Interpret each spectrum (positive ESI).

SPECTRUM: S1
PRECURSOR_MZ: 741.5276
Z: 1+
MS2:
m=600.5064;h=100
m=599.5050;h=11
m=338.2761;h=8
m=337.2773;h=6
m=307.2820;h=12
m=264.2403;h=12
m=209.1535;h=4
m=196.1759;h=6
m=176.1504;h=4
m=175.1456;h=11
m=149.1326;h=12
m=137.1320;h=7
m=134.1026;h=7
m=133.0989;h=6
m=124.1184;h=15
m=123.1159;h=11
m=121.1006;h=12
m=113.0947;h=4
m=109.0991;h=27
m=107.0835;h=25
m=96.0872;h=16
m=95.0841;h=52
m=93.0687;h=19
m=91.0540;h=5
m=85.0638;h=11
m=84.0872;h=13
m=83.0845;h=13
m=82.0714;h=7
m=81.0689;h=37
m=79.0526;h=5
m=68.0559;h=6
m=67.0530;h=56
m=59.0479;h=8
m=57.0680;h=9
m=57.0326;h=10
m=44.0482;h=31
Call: Probably PE 36:4, C41H74NO8P, as [M+H]+. What was isolated is the M+1 isotope of that ion. Retention 10.1 min.

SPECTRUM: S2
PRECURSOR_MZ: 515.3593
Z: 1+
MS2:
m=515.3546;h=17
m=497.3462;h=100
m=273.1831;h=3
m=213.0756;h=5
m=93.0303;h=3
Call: Candidate ion formulas, none certain: C28H51O8+ 0.95. If right, neutral C28H50O8, [M+H]+. If C28H51O8+: assigned ions: 497.3462 C28H49O7+, 213.0756 C10H13O5+. Retention 9.0 min.

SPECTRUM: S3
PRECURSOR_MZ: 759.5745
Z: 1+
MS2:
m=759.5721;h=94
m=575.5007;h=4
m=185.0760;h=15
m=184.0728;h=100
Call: Probably PC 34:2, C42H80NO8P, as [M+H]+. What was isolated is the M+1 isotope of that ion. Retention 10.3 min.

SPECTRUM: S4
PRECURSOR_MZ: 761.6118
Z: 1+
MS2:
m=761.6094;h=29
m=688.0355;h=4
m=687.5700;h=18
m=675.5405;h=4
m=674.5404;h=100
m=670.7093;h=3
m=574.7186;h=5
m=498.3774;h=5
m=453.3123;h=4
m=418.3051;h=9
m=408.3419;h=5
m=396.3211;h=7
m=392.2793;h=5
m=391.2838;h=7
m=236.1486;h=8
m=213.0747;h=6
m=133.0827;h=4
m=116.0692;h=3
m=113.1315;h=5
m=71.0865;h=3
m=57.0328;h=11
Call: Small ions: 113.1315 C8H17+, 57.0328 C3H5O+. Retention 9.6 min.

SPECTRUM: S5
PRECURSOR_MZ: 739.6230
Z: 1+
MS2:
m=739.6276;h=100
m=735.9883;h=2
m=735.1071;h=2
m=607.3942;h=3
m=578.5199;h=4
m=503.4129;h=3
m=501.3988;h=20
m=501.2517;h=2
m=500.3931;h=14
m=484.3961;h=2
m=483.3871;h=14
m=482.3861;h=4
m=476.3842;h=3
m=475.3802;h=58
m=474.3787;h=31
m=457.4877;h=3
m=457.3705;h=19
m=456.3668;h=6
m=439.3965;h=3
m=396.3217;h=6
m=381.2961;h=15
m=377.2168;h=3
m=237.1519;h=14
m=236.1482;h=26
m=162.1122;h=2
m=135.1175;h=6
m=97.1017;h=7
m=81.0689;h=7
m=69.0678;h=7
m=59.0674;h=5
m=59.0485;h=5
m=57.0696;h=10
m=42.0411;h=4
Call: Small ions: 81.0689 C6H9+, 59.0485 C3H7O+, 57.0696 C4H9+. Retention 9.2 min.

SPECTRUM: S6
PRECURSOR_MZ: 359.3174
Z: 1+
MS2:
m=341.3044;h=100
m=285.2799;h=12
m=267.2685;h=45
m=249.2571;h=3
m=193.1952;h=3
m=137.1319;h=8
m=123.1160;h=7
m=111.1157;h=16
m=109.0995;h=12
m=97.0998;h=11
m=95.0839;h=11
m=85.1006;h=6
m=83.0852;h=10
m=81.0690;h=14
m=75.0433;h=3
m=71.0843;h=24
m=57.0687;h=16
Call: Probably MG 18:0, C21H42O4, as [M+H]+. Retention 9.1 min.
Fragment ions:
m/z 57.0687 C4H9+
m/z 71.0843 C5H11+
m/z 81.0690 C6H9+
m/z 83.0852 C6H11+
m/z 85.1006 C6H13+
m/z 97.0998 C7H13+
m/z 111.1157 C8H15+
m/z 123.1160 C9H15+
m/z 137.1319 C10H17+
m/z 341.3044 C21H41O3+ (H2O lost)

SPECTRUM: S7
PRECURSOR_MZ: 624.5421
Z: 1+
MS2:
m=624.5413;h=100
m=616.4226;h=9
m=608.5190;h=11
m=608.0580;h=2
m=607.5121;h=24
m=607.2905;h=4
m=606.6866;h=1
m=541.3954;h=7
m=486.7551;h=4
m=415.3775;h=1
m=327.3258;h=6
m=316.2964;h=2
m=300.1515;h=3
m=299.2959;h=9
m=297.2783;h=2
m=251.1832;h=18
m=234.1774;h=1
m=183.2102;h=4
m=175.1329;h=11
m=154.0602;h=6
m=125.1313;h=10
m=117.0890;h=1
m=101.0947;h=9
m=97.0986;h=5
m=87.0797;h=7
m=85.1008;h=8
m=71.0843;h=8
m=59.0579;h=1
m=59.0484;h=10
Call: Small ions: 125.1313 C9H17+, 85.1008 C6H13+, 71.0843 C5H11+, 59.0484 C3H7O+. Retention 9.9 min.

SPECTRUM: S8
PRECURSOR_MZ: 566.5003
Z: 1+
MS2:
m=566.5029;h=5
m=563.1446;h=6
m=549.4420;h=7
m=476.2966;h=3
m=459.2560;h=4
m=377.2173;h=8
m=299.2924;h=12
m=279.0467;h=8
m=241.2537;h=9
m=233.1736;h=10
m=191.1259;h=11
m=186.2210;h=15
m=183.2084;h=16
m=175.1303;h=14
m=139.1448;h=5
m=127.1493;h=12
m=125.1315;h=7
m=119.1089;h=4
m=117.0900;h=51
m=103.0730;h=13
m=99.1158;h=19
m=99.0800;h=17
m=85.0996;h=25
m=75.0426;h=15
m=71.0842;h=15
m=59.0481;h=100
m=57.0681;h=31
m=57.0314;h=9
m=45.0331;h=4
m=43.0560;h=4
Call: Small ions: 125.1315 C9H17+, 99.1158 C7H15+, 99.0800 C6H11O+, 59.0481 C3H7O+. Retention 9.7 min.

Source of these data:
Sample origin: Aspergillus christenseniae
MS platform: 6545 Q-TOF LC/MS
Study design: Screening of filamentous fungi for production of quinones (toluquinone, terreic acid, anthraquinones) on several agar and liquid media. Extracts of colonies, agar or supernatant were analysed by UHPLC-DAD-QTOF MS to see which strains and media yield the quinones.
Strain: IBT 22043
Setting: agar plate screening
Medium: malt extract autolysate agar
Study: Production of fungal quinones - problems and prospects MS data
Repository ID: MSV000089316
